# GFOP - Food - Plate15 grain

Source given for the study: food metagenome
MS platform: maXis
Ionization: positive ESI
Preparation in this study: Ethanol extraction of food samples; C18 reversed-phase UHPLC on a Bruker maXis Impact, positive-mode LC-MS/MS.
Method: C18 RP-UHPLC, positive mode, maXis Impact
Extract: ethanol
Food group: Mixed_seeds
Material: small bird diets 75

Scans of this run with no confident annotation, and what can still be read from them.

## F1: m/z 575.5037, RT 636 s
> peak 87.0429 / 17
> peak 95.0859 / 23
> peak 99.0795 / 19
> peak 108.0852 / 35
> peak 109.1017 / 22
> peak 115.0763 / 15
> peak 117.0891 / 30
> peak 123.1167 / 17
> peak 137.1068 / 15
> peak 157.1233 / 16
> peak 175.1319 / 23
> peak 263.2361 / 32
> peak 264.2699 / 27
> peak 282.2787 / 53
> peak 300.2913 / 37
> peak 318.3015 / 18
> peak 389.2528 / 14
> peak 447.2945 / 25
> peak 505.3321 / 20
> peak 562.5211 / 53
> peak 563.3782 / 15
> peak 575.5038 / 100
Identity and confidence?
By mass alone: 157.1233 C9H17O2+, 123.1167 C9H15+, 109.1017 C8H13+, 95.0859 C7H11+, 87.0429 C4H7O2+.

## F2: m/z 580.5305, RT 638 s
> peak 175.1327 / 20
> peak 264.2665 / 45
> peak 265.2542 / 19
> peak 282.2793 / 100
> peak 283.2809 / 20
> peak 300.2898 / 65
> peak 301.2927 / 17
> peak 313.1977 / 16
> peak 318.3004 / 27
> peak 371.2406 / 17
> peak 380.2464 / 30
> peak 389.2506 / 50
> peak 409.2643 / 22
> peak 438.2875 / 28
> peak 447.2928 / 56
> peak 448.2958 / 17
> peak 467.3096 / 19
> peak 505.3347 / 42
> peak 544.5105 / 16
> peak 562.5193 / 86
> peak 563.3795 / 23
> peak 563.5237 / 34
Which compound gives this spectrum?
Assigned ions: 562.5193 C36H68NO3+, 318.3004 C18H40NO3+, 300.2898 C18H38NO2+, 282.2793 C18H36NO+, 264.2665 C18H34N+, 175.1327 C9H19O3+. C36H70NO4+; most likely C36H69NO4 as [M+H]+. No structure assigned.

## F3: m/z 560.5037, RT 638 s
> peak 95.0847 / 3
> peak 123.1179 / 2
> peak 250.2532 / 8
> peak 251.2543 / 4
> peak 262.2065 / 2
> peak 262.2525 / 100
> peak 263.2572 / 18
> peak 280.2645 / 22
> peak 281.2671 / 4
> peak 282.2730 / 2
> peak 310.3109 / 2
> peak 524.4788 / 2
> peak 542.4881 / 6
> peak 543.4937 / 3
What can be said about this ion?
Fragments: 280.2645 C18H34NO+, 262.2525 C18H32N+, 250.2532 C17H32N+. A weak lead: Cer 36:4;O2, C36H65NO3, [M+H]+.

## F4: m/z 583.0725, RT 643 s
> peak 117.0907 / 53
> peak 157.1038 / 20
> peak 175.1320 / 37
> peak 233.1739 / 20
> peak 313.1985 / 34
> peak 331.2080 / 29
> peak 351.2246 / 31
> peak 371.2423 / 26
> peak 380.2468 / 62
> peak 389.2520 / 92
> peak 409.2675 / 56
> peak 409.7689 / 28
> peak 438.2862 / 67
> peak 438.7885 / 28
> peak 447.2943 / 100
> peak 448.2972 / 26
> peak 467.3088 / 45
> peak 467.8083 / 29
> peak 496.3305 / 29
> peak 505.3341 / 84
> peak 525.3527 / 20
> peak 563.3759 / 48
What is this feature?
Unknown.

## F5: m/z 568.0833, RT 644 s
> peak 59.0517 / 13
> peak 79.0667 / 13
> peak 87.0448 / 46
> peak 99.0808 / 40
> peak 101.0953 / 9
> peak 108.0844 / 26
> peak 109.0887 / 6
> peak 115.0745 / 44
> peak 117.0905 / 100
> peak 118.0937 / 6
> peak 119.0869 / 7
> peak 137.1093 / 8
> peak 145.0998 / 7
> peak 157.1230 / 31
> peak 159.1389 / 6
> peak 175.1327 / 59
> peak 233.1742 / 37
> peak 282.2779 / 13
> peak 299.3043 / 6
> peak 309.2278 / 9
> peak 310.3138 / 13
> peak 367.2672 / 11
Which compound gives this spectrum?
By mass alone: 159.1389 C9H19O2+, 157.1230 C9H17O2+, 87.0448 C4H7O2+.

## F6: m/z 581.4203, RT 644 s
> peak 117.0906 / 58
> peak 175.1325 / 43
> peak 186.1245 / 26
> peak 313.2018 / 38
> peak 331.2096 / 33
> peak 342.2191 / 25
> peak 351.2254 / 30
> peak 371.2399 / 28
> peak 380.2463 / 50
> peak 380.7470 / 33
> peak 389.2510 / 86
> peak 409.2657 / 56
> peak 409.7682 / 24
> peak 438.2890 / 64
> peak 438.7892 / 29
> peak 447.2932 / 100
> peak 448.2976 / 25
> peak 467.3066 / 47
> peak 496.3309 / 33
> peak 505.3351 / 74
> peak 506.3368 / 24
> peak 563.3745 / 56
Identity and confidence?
Unknown.

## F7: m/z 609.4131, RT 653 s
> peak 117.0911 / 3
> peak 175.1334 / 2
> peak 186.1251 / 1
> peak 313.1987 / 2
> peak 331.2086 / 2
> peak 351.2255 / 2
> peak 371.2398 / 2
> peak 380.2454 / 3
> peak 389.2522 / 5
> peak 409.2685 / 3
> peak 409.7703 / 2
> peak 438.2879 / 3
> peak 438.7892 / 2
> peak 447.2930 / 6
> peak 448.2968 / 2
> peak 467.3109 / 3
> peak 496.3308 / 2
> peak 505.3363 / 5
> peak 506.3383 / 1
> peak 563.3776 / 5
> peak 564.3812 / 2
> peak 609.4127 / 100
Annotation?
Ranked ion formulas (unconfirmed): C33H57N2O8+ (score 0.11, explains 84%).

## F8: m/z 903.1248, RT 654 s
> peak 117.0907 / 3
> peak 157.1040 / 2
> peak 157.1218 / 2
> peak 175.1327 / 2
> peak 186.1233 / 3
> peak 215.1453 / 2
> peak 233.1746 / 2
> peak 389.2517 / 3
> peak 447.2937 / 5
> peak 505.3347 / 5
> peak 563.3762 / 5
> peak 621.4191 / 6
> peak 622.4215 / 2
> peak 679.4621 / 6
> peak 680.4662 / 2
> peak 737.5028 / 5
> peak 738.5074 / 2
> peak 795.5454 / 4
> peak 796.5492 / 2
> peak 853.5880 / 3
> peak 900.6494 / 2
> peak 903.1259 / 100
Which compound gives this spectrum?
Not annotated.

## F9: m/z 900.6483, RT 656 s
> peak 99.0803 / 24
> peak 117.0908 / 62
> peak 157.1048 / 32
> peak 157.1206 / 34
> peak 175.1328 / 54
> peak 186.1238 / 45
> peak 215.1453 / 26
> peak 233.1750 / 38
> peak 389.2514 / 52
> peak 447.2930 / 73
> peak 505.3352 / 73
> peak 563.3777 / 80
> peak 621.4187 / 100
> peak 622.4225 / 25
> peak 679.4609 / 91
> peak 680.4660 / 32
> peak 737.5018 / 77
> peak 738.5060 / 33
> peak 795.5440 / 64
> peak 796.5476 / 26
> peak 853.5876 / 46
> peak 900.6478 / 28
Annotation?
No annotation.

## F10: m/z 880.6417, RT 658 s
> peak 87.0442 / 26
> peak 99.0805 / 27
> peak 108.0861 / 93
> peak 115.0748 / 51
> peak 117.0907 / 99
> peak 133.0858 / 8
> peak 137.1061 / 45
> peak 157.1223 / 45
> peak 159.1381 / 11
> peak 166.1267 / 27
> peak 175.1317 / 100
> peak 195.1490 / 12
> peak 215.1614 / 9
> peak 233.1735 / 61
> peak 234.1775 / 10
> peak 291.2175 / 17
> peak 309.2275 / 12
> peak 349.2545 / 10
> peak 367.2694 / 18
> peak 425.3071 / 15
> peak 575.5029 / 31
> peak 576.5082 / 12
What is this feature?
By mass alone: 87.0442 C4H7O2+.

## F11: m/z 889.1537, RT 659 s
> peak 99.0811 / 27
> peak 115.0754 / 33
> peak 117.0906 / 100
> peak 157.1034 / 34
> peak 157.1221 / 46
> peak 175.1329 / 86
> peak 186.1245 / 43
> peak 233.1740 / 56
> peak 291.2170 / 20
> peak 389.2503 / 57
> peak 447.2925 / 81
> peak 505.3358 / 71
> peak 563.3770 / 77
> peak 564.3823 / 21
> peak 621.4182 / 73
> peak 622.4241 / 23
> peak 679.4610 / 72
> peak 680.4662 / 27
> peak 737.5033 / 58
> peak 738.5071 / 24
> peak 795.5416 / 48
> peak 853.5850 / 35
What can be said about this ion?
By mass alone: 99.0811 C6H11O+.

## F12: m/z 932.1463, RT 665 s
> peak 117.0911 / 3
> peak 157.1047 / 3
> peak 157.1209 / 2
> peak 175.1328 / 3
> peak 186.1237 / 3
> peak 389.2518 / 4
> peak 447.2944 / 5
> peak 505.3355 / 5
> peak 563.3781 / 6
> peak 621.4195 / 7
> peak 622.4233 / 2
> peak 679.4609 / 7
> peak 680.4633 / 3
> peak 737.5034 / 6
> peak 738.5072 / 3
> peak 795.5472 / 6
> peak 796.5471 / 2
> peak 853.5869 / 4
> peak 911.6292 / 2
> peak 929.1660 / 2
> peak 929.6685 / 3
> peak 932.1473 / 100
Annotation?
Unknown.

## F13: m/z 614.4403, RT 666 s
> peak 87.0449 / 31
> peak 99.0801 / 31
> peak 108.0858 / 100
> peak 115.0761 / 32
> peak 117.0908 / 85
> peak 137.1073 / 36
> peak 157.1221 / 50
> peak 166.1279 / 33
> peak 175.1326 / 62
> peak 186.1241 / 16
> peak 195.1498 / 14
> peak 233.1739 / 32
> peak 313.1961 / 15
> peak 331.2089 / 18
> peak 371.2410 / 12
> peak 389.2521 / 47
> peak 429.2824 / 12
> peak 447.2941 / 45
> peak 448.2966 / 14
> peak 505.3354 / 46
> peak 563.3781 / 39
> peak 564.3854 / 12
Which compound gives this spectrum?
By mass alone: 137.1073 C8H13N2+, 115.0761 C6H11O2+, 87.0449 C4H7O2+.

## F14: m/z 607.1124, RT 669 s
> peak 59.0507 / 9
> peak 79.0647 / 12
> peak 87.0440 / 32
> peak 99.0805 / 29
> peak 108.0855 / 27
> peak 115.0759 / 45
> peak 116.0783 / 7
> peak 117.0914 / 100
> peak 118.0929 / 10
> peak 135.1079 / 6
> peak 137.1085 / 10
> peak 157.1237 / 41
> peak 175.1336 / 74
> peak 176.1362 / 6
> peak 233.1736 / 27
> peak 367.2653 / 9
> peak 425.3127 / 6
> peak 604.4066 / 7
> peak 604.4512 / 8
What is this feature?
Ranked ion formulas (unconfirmed): C16H32O22P+ (score 0.17, explains 53%); C27H27O14S+ (score 0.08, explains 49%). By mass alone: 137.1085 C8H13N2+, 115.0759 C6H11O2+, 87.0440 C4H7O2+.

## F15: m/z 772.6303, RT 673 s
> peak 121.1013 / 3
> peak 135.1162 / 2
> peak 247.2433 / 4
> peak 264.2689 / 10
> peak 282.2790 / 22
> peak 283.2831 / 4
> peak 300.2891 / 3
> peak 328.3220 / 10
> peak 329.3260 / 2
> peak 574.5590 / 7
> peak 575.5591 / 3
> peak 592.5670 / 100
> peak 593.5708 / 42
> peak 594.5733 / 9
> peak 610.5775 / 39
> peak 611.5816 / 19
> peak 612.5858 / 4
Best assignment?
C44H86NO9+; most likely C44H85NO9 as [M+H]+. No structure assigned. Class: Sphingolipids.

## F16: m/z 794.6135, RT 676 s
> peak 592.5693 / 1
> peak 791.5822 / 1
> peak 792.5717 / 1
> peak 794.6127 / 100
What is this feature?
Ion formula probably C44H85NNaO9+.

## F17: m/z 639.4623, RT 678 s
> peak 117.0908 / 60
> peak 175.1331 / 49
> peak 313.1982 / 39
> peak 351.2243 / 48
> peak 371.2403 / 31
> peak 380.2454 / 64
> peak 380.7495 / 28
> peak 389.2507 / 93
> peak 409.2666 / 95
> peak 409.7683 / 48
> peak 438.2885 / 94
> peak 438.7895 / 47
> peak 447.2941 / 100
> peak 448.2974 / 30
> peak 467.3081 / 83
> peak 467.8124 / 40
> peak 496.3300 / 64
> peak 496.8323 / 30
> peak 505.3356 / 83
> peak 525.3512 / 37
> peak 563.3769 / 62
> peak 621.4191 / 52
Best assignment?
No annotation.

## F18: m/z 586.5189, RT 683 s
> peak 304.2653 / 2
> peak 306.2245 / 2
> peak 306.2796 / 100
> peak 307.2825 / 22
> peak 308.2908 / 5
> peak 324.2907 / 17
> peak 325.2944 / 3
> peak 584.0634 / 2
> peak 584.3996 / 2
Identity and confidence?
C38H68NO3+; most likely C38H67NO3 as [M+H]+. No structure assigned. Class: Fatty Acyls. This scan alone may not settle the call.
Chance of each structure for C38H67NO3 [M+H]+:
13% CCCCCC=CCC=CCCCCCCCC(=O)NCCOC(=O)CCCCCCCC=CCC=CCCCCC (in silico)
3% CCCCCC=CCC=CCCCCCCCC(=O)N(CCO)C(=O)CCCCCCCC=CCC=CCCCCC
84% other

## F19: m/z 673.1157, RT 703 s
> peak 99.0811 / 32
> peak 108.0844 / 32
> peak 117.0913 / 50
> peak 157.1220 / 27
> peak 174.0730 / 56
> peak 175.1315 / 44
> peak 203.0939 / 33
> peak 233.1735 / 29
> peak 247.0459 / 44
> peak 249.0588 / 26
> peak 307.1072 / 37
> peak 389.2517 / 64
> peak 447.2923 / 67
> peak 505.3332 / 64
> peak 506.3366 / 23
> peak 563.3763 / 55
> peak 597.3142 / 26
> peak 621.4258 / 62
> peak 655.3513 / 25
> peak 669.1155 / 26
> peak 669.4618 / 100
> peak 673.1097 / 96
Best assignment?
By mass alone: 99.0811 C6H11O+.

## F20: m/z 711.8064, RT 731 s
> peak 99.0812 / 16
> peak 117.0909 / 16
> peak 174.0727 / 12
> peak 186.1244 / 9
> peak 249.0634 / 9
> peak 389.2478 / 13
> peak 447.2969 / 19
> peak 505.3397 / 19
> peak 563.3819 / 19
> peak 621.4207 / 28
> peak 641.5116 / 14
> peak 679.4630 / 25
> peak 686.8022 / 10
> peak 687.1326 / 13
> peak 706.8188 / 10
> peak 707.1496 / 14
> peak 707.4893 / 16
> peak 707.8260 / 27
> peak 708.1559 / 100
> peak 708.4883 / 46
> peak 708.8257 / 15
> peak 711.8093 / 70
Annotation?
By mass alone: 99.0812 C6H11O+.

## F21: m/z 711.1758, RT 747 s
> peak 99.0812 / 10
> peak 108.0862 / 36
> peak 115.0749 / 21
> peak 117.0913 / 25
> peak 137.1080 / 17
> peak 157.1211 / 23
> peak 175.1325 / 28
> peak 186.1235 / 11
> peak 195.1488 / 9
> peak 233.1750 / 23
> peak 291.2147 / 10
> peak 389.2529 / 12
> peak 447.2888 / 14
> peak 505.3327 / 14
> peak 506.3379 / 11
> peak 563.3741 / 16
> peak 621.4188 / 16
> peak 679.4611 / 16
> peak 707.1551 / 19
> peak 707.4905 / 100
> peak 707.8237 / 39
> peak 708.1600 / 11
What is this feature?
By mass alone: 137.1080 C8H13N2+, 99.0812 C6H11O+.

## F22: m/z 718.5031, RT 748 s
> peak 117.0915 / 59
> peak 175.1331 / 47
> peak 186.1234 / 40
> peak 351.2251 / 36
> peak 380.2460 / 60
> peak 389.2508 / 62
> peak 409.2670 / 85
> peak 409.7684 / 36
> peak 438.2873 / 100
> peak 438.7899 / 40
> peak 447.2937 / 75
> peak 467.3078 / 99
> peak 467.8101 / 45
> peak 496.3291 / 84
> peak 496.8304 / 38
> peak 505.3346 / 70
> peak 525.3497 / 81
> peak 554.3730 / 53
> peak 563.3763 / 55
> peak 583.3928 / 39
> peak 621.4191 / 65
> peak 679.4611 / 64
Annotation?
By mass alone: 117.0915 C6H13O2+.
